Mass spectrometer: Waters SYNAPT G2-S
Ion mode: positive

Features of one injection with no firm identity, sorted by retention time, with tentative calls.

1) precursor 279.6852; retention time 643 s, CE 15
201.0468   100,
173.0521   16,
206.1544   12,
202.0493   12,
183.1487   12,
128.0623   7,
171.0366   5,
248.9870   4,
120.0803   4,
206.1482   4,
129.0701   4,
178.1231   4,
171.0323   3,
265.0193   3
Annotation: Reads as multiply charged ion. Another ion of the same compound would help confirm this. The spectrum may be mixed.

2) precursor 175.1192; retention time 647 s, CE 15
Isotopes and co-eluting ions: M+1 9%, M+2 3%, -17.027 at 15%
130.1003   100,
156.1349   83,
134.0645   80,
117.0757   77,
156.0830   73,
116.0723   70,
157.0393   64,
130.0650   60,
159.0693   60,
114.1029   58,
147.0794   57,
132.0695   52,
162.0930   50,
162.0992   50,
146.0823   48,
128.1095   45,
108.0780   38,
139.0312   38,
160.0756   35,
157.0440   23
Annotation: Low-mass fragments fit 114.1029 C5H12N3+.

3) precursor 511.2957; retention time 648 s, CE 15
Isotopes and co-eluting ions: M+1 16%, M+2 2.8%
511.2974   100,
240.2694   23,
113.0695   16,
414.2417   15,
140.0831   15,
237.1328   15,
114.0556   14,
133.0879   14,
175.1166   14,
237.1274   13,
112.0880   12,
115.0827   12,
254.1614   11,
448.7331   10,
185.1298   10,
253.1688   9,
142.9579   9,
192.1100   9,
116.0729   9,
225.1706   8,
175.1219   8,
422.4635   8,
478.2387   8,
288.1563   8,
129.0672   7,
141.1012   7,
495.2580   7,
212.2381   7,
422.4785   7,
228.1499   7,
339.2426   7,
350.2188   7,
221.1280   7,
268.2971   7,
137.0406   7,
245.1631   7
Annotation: Reads as multiply charged ion. Another ion of the same compound would help confirm this.

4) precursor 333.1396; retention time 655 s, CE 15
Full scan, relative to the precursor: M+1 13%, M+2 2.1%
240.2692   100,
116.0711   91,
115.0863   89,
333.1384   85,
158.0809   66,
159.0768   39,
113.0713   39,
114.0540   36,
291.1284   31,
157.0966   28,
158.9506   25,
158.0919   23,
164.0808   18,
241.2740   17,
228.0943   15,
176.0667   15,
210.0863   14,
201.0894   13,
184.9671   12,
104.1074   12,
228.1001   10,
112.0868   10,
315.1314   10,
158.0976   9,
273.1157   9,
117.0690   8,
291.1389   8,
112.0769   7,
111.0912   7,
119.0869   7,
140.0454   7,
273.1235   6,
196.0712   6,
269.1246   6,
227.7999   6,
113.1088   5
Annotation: Low-mass fragments fit 159.0768 C6H11N2O3+, 158.0919 C6H12N3O2+, 158.0809 C7H12NO3+, 140.0454 C5H6N3O2+, 116.0711 C5H10NO2+, 115.0863 C5H11N2O+, 113.0713 C5H9N2O+, 112.0868 C5H10N3+, 111.0912 C6H11N2+, 104.1074 C5H14NO+.

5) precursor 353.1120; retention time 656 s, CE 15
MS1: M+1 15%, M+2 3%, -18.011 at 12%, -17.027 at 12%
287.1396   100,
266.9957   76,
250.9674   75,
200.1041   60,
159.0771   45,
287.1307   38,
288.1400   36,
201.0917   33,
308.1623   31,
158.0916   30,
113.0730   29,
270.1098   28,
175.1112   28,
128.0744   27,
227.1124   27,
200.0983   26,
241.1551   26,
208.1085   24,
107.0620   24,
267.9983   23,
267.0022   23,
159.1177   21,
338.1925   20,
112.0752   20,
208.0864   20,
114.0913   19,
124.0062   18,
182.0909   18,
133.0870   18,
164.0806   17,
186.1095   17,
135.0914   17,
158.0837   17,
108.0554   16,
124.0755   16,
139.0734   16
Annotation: Low-mass fragments fit 135.0914 C8H11N2+, 124.0755 C7H10NO+, 114.0913 C6H12NO+, 108.0554 C5H6N3+.

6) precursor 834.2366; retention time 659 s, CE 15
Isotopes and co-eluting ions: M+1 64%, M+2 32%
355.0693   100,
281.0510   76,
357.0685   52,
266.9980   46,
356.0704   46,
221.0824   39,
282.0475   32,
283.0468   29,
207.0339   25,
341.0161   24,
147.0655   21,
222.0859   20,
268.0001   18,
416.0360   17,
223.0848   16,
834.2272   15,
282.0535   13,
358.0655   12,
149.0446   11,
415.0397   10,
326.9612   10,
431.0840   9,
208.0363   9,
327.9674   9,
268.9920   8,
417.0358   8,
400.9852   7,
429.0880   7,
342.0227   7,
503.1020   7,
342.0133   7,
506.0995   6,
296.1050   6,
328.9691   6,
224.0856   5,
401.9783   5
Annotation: Low-mass fragments fit 149.0446 C5H9O5+, 147.0655 C6H11O4+.

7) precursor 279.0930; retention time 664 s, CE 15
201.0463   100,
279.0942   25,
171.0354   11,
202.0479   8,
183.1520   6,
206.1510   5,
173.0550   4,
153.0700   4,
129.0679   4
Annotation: Ion formula probably C18H16OP+. The call may need more than this one scan. The spectrum may be mixed.
Fragment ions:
  201.0463: C12H10OP+
  279.0942: C18H16OP+ precursor
Structure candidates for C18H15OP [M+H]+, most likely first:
  Triphenylphosphine oxide, O=P(c1ccccc1)(c1ccccc1)c1ccccc1 (0.47)
  none of these (0.53)

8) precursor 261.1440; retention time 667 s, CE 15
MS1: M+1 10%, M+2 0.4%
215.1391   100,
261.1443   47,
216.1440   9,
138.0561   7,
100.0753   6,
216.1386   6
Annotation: C11H21N2O5+; most likely C11H20N2O5 as [M+H]+. No structure assigned. Likely class: Carboxylic acids and derivatives.
Fragment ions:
  100.0753: C5H10NO+
  215.1391: C10H19N2O3+
  261.1443: C11H21N2O5+ precursor

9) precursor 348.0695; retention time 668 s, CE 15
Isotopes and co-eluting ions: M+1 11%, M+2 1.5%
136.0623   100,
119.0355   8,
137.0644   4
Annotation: Likely adenosine 5'-monophosphate, Nc1ncnc2c1ncn2C1OC(COP(=O)(O)O)C(O)C1O or a close isomer (C10H14N5O7P, [M+H]+).
Fragment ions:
  119.0355: C5H3N4+
  136.0623: C5H6N5+
Structure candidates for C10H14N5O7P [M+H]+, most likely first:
  adenosine 5'-monophosphate, Nc1ncnc2c1ncn2C1OC(COP(=O)(O)O)C(O)C1O (0.30)
  3'-AMP, Nc1ncnc2c1ncn2C1OC(CO)C(OP(=O)(O)O)C1O (0.05)
  2'-Adenylic acid, Nc1ncnc2c1ncn2C1OC(CO)C(O)C1OP(=O)(O)O (0.04)
  none of these (0.61)

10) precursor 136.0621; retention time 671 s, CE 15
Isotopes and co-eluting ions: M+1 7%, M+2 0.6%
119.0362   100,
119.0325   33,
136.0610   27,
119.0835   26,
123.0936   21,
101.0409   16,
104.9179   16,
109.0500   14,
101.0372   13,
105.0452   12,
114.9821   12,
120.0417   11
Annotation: Neutral losses: NH3 to 119.0362. Low-mass fragments fit 109.0500 C3H9O4+, 105.0452 C6H5N2+.

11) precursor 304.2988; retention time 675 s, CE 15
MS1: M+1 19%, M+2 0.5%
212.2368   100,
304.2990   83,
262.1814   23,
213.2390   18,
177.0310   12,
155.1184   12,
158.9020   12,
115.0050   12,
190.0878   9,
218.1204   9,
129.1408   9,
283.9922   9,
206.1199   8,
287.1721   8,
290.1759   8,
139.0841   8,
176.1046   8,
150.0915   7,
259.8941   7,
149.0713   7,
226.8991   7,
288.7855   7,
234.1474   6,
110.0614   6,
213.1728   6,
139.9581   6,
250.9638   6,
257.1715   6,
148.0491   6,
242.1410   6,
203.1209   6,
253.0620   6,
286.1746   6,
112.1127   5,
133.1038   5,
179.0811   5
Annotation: Tentatively Benzododecinium, CCCCCCCCCCCC[N+](C)(C)Cc1ccccc1 or a related isomer (C21H38N, [M]+). Likely class: Benzene and substituted derivatives.
Fragment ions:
  112.1127: C7H14N+
  212.2368: C14H30N+
  304.2990: C21H38N+ precursor
Structure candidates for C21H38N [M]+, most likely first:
  Benzododecinium, CCCCCCCCCCCC[N+](C)(C)Cc1ccccc1 (0.56)
  none of these (0.44)

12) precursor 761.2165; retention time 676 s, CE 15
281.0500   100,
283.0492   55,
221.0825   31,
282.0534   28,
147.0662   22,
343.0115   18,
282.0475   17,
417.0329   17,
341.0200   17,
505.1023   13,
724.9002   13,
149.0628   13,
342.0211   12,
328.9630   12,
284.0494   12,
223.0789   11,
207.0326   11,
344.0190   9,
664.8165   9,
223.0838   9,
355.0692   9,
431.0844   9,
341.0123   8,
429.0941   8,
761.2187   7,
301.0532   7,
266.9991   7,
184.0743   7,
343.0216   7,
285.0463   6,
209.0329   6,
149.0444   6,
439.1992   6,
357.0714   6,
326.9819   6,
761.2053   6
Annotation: Reads as siloxane background ion. This scan alone may not settle the call. The spectrum may be mixed.

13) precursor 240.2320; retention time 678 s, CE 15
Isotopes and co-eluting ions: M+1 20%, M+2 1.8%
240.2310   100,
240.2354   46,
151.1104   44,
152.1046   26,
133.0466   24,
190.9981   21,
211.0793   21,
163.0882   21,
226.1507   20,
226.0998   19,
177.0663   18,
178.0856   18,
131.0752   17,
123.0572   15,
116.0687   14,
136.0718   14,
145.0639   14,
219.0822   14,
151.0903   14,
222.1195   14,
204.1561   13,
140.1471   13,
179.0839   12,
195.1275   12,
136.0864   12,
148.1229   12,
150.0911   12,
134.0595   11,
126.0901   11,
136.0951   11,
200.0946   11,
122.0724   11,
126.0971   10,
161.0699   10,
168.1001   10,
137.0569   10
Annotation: No annotation.

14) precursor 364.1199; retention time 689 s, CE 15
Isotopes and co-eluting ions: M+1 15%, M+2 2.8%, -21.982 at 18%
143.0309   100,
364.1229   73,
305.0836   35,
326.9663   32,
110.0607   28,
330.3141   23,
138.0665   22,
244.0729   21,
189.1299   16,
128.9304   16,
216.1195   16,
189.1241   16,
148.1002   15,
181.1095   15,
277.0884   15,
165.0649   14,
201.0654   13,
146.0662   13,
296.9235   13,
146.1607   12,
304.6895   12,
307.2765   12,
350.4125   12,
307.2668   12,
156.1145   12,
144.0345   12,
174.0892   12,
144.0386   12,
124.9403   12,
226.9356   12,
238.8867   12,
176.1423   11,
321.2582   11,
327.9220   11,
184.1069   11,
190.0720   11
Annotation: Composition C12H23NNaO10+; not identified further. This scan alone may not settle the call.

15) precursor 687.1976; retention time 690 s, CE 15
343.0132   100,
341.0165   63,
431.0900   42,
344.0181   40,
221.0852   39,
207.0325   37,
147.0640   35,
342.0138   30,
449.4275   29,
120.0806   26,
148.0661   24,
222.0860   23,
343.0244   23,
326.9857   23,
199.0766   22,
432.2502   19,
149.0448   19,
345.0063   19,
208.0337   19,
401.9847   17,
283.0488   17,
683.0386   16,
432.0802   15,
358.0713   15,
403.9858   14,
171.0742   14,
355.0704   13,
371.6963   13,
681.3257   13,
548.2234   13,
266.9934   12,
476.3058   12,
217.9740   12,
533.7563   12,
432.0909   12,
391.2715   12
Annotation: Low-mass fragments fit 149.0448 C5H9O5+, 120.0806 C8H10N+. The spectrum may be mixed.

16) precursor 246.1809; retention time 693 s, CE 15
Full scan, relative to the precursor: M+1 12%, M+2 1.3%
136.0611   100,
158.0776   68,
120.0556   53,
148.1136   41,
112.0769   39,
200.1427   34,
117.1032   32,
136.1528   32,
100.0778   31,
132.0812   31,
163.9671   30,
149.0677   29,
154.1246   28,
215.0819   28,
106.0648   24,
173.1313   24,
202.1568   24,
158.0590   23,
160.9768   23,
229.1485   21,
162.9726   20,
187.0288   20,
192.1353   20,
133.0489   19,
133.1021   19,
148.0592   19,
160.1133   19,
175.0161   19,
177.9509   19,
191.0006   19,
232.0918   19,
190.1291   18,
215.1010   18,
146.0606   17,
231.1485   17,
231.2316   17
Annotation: No annotation.
